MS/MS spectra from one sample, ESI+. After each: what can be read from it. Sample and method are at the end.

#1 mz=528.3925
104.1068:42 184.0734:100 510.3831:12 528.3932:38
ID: Neutral losses: H2O to 510.3831. By mass alone: 104.1068 C5H14NO+. Tentative formulas, best first: C28H55N3O4P+ (score 0.14, explains 94%). tR 466 s.

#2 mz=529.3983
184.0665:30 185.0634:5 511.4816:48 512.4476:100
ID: Best ion formula, uncertain: C32H53N2O4+. This scan alone may not settle the call. Much of the strong signal is not assigned to this ion. tR 470 s.

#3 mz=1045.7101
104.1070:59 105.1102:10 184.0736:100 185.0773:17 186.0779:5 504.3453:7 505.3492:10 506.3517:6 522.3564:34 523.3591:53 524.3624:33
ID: Ion formula C52H105N2O14P2+; adduct and structure open. What was isolated is the M+2 isotope of that ion. tR 471 s.

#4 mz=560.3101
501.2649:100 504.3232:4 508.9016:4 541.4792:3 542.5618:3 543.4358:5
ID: Ion formula C26H52KNO7P+; adduct and structure open. This scan alone may not settle the call. tR 472 s.

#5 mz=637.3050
393.0873:10[C15H23O8P2+] 525.1817:28[C25H35O8P2+ (loss of C8H16)] 526.1850:6 581.2437:100[C29H43O8P2+ (loss of C4H8)] 582.2474:22 637.3071:26[C33H51O8P2+ precursor]
ID: Best ion formula, uncertain: C33H51O8P2+. tR 473 s.
Chance of each structure for C33H50O8P2 [M+H]+: 0.47 CC(C)(C)c1ccc(OP2(=O)OCC3(CO2)COP(=O)(Oc2ccc(C(C)(C)C)cc2C(C)(C)C)OC3)c(C(C)(C)C)c1; 0.53 other

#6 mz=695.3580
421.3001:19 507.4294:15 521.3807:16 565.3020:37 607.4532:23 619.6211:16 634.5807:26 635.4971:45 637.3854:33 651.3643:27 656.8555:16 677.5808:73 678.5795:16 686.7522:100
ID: Best ion formula, uncertain: C35H57N2O8P2+. Another ion of the same compound would help confirm this. tR 476 s.

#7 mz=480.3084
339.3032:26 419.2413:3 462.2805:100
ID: Best ion formula, uncertain: C23H47NO7P+. This scan alone may not settle the call. Much of the strong signal is not assigned to this ion. tR 480 s.

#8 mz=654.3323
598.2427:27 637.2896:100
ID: Best ion formula, uncertain: C33H54NO8P2+. This scan alone may not settle the call. tR 487 s.

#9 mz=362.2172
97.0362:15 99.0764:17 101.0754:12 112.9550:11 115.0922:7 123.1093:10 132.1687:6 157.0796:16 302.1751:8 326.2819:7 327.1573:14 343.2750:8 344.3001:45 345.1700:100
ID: Ion formula C17H32NO7+; adduct and structure open. This scan alone may not settle the call. tR 491 s.

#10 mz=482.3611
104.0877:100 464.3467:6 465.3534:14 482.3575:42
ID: Ion formula C24H53NO6P+; adduct and structure open. This scan alone may not settle the call. tR 494 s.

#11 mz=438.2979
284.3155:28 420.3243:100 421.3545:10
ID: Ion formula C21H45NO6P+; adduct and structure open. This scan alone may not settle the call. Much of the strong signal is not assigned to this ion. tR 511 s.

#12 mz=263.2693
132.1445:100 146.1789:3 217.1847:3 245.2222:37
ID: Best ion formula, uncertain: C14H35N2O2+. This scan alone may not settle the call. Much of the strong signal is not assigned to this ion. tR 512 s.

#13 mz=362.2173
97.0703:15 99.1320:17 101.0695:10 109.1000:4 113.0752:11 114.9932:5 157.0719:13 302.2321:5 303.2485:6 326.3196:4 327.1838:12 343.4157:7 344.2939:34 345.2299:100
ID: Ion formula C17H32NO7+; adduct and structure open. This scan alone may not settle the call. tR 517 s.

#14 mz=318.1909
97.0803:14 99.0894:26 101.0854:7 109.0784:5 113.0825:8 115.0966:9 125.1437:5 127.0661:6 143.0657:4 157.0758:41 169.1196:10 243.1591:10[C13H23O4+ (loss of C2H5NO2)] 283.1894:12 301.1641:100[C15H25O6+ (loss of NH3)]
ID: Best ion formula, uncertain: C15H28NO6+. This scan alone may not settle the call. tR 519 s.

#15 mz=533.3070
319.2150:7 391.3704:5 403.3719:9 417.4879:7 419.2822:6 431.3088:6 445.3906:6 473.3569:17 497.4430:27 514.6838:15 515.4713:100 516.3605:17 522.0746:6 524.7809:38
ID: Best ion formula, uncertain: C28H46NaO8+. This scan alone may not settle the call. tR 522 s.

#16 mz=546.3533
146.9821:100[C2H5NaO4P+] 341.3057:71[C21H41O3+] 363.2878:3 487.2802:97[C23H45NaO7P+ (loss of C3H9N)] 546.3546:20[C26H54NNaO7P+ precursor]
ID: Probably LPC 18:0, C26H54NO7P, as [M+Na]+. tR 526 s.

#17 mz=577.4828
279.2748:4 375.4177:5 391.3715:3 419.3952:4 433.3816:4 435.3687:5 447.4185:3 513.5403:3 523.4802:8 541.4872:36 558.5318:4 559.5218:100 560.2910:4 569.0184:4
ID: Ion formula C36H65O5+; adduct and structure open. This scan alone may not settle the call. tR 532 s.

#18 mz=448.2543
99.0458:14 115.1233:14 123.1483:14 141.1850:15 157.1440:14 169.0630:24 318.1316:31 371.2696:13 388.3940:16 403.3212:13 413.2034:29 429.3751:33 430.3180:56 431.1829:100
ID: By mass alone: 115.1233 C6H15N2+. tR 534 s.

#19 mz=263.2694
104.9922:16 109.1012:4 123.0804:3 123.1169:3 132.1385:100[C7H18NO+ (loss of C7H17NO)] 137.0962:3 203.1071:3 217.1225:3 217.1591:4 245.1179:5 245.1537:9 245.2265:10
ID: Best ion formula, uncertain: C14H35N2O2+. tR 543 s.

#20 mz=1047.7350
104.1070:58[C5H14NO+] 105.1102:3 184.0737:98[C5H15NO4P+] 185.0773:5 258.1107:3 506.3614:17 507.3649:6 524.3718:100 525.3751:36
ID: Ion formula C52H109N2O14P2+; adduct and structure open. tR 547 s.

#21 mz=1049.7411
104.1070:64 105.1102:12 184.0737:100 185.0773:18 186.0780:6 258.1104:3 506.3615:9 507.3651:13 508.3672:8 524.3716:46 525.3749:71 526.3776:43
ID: Ion formula C52H109N2O14P2+; adduct and structure open. What was isolated is the M+2 isotope of that ion. tR 550 s.

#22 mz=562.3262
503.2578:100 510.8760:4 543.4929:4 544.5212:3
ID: Ion formula C26H54KNO7P+; adduct and structure open. This scan alone may not settle the call. tR 551 s.

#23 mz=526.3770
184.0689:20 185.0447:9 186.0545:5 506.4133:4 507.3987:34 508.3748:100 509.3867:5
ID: Ion formula C26H55NO7P+; adduct and structure open. What was isolated is the M+2 isotope of that ion. tR 557 s.

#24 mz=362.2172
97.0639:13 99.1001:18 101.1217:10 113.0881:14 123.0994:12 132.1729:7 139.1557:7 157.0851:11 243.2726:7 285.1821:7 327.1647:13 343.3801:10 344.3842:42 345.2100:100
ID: Ion formula C17H32NO7+; adduct and structure open. This scan alone may not settle the call. tR 561 s.

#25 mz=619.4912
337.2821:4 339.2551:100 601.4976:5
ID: Best ion formula, uncertain: C36H68NaO6+. This scan alone may not settle the call. tR 574 s.

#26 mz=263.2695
95.0854:6[C7H11+ (loss of C7H24N2O2)] 104.9923:11 109.1013:7[C8H13+ (loss of C6H22N2O2)] 121.1014:5[C9H13+ (loss of C5H22N2O2)] 123.1170:5[C9H15+ (loss of C5H20N2O2)] 132.1385:100[C7H18NO+ (loss of C7H17NO)] 133.1013:4 135.1172:4 147.1171:4 149.1328:4 161.1328:4 217.1595:4 245.1545:7 245.2269:32
ID: Best ion formula, uncertain: C14H35N2O2+. tR 578 s.

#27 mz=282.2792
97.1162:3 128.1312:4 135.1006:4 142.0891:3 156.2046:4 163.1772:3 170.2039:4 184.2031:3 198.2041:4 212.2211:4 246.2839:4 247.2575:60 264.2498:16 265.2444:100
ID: Ion formula C18H36NO+; adduct and structure open. This scan alone may not settle the call. Much of the strong signal is not assigned to this ion. tR 582 s.

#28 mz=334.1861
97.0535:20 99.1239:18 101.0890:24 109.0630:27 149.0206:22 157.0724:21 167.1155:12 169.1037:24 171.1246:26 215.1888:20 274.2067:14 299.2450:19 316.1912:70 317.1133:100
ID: Ion formula C15H28NO7+; adduct and structure open. This scan alone may not settle the call. tR 586 s.

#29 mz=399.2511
98.9841:12[H4O4P+] 101.0960:14[C6H13O+ (piece *CCOCCCC)] 123.0417:9 125.0001:7[C2H6O4P+] 143.0106:24[C2H8O5P+] 181.0841:6 183.0631:6 195.0994:4 199.0732:100[C6H16O5P+] 209.0788:4 267.1204:12 299.1623:14[C12H28O6P+ (piece *OP(=O)(OCCOCCCC)OCCOCCCC)] 311.1469:4 381.3163:4
ID: [M+H]+ of C18H39O7P, probably Tri(butoxyethyl)phosphate, CCCCOCCOP(=O)(OCCOCCCC)OCCOCCCC. tR 590 s.
Chance of each structure for C18H39O7P [M+H]+: 0.88 Tri(butoxyethyl)phosphate, CCCCOCCOP(=O)(OCCOCCCC)OCCOCCCC; 0.12 other

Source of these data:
Organism: Homo sapiens
MS platform: LTQ Velos ETD
Method: LC-MS/MS lipidomics positive mode
Material: blood plasma
Clinical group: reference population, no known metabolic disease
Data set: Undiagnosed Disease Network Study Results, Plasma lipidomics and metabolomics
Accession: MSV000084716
